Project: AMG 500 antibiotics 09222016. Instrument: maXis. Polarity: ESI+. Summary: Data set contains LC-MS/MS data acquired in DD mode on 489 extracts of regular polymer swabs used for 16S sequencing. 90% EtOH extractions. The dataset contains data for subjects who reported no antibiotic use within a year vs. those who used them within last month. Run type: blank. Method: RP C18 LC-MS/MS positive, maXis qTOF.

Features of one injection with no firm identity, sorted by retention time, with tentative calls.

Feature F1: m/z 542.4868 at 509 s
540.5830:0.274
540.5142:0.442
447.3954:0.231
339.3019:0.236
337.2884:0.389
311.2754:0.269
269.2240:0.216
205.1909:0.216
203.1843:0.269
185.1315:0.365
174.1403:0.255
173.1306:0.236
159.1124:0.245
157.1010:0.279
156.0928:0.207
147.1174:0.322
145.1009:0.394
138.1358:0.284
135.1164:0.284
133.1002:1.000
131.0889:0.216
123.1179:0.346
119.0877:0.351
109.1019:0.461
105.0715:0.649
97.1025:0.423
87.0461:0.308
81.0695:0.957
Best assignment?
No confident formula. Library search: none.

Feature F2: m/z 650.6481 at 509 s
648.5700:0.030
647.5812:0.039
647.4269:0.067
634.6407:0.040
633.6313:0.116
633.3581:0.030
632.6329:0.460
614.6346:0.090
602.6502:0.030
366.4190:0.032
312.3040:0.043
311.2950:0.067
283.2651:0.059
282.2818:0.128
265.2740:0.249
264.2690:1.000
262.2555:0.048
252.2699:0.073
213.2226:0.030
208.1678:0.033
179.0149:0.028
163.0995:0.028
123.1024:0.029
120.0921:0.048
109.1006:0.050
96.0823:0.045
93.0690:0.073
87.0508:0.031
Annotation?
Likely formula C42H83NO3 ([M+H]+, ion C42H84NO3+). This scan alone may not settle the call.

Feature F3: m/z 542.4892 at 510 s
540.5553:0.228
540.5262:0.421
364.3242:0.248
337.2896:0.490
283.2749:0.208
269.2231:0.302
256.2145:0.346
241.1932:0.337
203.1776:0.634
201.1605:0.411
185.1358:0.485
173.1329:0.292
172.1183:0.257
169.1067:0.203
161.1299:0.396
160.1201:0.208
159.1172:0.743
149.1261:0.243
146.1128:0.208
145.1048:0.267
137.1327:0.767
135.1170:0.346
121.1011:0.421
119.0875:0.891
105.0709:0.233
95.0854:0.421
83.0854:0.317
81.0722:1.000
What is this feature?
No confident formula. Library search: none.

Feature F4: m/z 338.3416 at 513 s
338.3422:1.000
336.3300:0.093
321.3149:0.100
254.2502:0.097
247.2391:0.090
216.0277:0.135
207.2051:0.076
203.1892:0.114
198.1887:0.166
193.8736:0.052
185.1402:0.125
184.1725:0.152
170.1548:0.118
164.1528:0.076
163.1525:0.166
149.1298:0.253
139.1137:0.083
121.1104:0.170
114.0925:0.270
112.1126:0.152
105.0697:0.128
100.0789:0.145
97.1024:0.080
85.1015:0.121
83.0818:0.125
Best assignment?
Mass differences fit NH3 to 321.3149. Likely formula C22H43NO ([M+H]+, ion C22H44NO+).

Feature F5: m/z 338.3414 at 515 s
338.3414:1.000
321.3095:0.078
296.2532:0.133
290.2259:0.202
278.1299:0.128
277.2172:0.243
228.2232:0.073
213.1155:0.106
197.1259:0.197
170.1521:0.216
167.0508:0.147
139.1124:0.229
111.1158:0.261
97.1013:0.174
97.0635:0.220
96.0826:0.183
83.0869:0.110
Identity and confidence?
Ion formula C22H44NO+; adduct and structure open. This scan alone may not settle the call.

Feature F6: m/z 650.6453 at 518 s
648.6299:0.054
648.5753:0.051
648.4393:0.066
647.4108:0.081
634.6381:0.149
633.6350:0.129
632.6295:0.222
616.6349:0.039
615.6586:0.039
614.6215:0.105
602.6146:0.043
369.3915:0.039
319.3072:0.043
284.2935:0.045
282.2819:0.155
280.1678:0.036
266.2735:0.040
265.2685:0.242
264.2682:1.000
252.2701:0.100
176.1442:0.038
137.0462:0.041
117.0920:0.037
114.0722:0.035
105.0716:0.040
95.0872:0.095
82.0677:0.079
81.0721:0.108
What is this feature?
Mass differences fit 2 H2O to 614.6215. Likely formula C42H83NO3 ([M+H]+, ion C42H84NO3+). Likely class: Sphingolipids.

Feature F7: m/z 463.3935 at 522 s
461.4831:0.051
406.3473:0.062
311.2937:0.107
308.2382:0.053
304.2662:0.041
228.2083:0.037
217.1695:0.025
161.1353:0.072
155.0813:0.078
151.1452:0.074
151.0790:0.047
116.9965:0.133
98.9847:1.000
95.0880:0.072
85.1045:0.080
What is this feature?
Tentative composition C26H56O4P+.

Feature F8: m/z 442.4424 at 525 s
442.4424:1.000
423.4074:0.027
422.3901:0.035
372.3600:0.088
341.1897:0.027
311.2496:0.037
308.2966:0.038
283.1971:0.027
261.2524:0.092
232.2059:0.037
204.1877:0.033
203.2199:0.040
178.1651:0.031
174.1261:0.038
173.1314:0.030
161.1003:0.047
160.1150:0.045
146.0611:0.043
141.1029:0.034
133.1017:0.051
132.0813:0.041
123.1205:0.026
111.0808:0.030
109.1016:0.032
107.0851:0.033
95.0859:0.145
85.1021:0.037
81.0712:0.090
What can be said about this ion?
Tentative composition C31H56N+. This scan alone may not settle the call.

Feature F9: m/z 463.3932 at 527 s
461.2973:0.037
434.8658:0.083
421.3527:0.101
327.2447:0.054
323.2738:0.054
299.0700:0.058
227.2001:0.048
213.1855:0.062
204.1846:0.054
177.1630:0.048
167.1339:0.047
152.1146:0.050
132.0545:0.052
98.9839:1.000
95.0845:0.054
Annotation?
Tentative composition C26H56O4P+. This scan alone may not settle the call.

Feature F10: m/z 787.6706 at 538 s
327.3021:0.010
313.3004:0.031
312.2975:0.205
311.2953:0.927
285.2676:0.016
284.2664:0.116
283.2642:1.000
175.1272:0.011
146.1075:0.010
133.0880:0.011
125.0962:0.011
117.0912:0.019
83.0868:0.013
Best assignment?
[M+H]+ of C46H90O9; a weak lead is CCCCCCCCCCCCCCCCCC(=O)OCCOCCOCCOCCOCCOCCOC(=O)CCCCCCCCCCCCCCC or something close to it.
Possible structures for C46H90O9 [M+H]+ (probability): CCCCCCCCCCCCCCCCCC(=O)OCCOCCOCCOCCOCCOCCOC(=O)CCCCCCCCCCCCCCC 65%; other 35%

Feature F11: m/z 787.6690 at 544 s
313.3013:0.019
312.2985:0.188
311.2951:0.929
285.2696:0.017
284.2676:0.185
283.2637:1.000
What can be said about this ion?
[M+H]+ of C46H90O9; a weak lead is CCCCCCCCCCCCCCCCCC(=O)OCCOCCOCCOCCOCCOCCOC(=O)CCCCCCCCCCCCCCC or something close to it.
Possible structures for C46H90O9 [M+H]+ (probability): CCCCCCCCCCCCCCCCCC(=O)OCCOCCOCCOCCOCCOCCOC(=O)CCCCCCCCCCCCCCC 65%; other 35%

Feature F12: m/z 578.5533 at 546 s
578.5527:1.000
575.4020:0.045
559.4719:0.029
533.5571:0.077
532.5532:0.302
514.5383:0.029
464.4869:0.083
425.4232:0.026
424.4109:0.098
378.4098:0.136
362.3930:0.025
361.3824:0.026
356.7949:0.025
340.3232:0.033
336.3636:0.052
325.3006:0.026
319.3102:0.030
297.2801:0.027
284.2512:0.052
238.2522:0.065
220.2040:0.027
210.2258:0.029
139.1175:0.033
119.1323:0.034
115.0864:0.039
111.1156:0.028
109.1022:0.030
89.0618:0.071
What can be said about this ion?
No confident formula. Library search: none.

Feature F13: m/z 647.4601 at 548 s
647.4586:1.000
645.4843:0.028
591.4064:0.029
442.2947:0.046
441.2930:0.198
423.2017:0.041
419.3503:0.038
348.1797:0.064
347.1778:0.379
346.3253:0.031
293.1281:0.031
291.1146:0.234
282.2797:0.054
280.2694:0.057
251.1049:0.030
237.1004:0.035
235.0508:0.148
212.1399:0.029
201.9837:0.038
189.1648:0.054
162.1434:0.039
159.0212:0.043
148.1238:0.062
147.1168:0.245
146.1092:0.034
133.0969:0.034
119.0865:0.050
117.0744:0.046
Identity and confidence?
[M+H]+ of C42H63O3P; best candidate, uncertain: Irgafos 168, CC(C)(C)c1ccc(OP(Oc2ccc(C(C)(C)C)cc2C(C)(C)C)Oc2ccc(C(C)(C)C)cc2C(C)(C)C)c(C(C)(C)C)c1. Likely class: Benzene and substituted derivatives.
Possible structures for C42H63O3P [M+H]+ (probability): Irgafos 168, CC(C)(C)c1ccc(OP(Oc2ccc(C(C)(C)C)cc2C(C)(C)C)Oc2ccc(C(C)(C)C)cc2C(C)(C)C)c(C(C)(C)C)c1 65%; tris[2-tert-butyl-4-(2-methylpropyl)phenyl] phosphite, CC(C)Cc1ccc(OP(Oc2ccc(CC(C)C)cc2C(C)(C)C)Oc2ccc(CC(C)C)cc2C(C)(C)C)c(C(C)(C)C)c1 3%; other 32%

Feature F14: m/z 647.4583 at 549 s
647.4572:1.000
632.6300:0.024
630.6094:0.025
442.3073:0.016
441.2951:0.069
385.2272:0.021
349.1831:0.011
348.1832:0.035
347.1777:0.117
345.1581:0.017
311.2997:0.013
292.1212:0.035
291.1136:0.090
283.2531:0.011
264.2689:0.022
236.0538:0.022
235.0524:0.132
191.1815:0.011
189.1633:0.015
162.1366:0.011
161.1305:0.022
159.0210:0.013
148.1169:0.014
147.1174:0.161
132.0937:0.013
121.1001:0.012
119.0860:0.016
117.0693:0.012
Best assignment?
[M+H]+ of C42H63O3P; best candidate, uncertain: Irgafos 168, CC(C)(C)c1ccc(OP(Oc2ccc(C(C)(C)C)cc2C(C)(C)C)Oc2ccc(C(C)(C)C)cc2C(C)(C)C)c(C(C)(C)C)c1. Likely class: Benzene and substituted derivatives.
Possible structures for C42H63O3P [M+H]+ (probability): Irgafos 168, CC(C)(C)c1ccc(OP(Oc2ccc(C(C)(C)C)cc2C(C)(C)C)Oc2ccc(C(C)(C)C)cc2C(C)(C)C)c(C(C)(C)C)c1 66%; tris[2-tert-butyl-4-(2-methylpropyl)phenyl] phosphite, CC(C)Cc1ccc(OP(Oc2ccc(CC(C)C)cc2C(C)(C)C)Oc2ccc(CC(C)C)cc2C(C)(C)C)c(C(C)(C)C)c1 3%; other 31%

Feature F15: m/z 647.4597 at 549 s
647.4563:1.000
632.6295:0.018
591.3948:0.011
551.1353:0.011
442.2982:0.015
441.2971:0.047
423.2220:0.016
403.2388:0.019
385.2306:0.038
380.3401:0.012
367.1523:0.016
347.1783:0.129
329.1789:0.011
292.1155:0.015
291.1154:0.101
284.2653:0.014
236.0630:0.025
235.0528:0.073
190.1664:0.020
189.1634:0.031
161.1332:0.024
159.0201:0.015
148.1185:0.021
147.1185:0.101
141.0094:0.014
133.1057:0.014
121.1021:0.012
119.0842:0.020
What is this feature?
[M+H]+ of C42H63O3P; best candidate, uncertain: Irgafos 168, CC(C)(C)c1ccc(OP(Oc2ccc(C(C)(C)C)cc2C(C)(C)C)Oc2ccc(C(C)(C)C)cc2C(C)(C)C)c(C(C)(C)C)c1. Likely class: Benzene and substituted derivatives.
Possible structures for C42H63O3P [M+H]+ (probability): Irgafos 168, CC(C)(C)c1ccc(OP(Oc2ccc(C(C)(C)C)cc2C(C)(C)C)Oc2ccc(C(C)(C)C)cc2C(C)(C)C)c(C(C)(C)C)c1 65%; tris[2-tert-butyl-4-(2-methylpropyl)phenyl] phosphite, CC(C)Cc1ccc(OP(Oc2ccc(CC(C)C)cc2C(C)(C)C)Oc2ccc(CC(C)C)cc2C(C)(C)C)c(C(C)(C)C)c1 3%; other 32%

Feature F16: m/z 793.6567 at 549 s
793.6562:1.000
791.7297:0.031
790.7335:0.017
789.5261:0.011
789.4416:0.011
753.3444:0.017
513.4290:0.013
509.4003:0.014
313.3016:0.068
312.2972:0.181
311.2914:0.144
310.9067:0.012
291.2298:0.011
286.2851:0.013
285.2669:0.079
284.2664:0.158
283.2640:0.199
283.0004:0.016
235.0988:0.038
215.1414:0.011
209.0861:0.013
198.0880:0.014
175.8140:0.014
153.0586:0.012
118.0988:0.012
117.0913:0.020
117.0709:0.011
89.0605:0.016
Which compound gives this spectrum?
No confident formula. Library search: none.

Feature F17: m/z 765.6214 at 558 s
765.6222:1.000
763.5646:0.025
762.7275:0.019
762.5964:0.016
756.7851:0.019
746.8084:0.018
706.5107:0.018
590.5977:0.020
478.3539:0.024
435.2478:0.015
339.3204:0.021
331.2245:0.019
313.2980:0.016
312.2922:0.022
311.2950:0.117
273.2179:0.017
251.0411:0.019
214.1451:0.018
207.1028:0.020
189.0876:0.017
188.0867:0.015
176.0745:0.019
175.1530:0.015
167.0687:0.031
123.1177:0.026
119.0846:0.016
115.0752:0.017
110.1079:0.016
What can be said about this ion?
No confident formula. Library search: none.

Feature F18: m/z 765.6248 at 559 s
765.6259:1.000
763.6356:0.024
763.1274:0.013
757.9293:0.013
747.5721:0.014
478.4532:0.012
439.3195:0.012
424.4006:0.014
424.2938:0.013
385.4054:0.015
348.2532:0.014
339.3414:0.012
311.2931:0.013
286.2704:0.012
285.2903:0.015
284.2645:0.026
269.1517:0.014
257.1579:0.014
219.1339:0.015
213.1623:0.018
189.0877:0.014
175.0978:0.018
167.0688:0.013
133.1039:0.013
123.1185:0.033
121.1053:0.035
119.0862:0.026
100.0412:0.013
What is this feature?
No confident formula. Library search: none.

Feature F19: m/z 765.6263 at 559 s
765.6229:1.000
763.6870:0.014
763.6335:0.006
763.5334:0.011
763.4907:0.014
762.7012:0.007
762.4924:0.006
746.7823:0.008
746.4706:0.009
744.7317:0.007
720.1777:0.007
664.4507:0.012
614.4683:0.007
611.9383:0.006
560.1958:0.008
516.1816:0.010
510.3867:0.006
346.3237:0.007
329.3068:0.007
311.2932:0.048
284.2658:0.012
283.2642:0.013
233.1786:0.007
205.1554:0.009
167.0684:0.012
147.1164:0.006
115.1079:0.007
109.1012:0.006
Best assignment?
No confident formula. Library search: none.
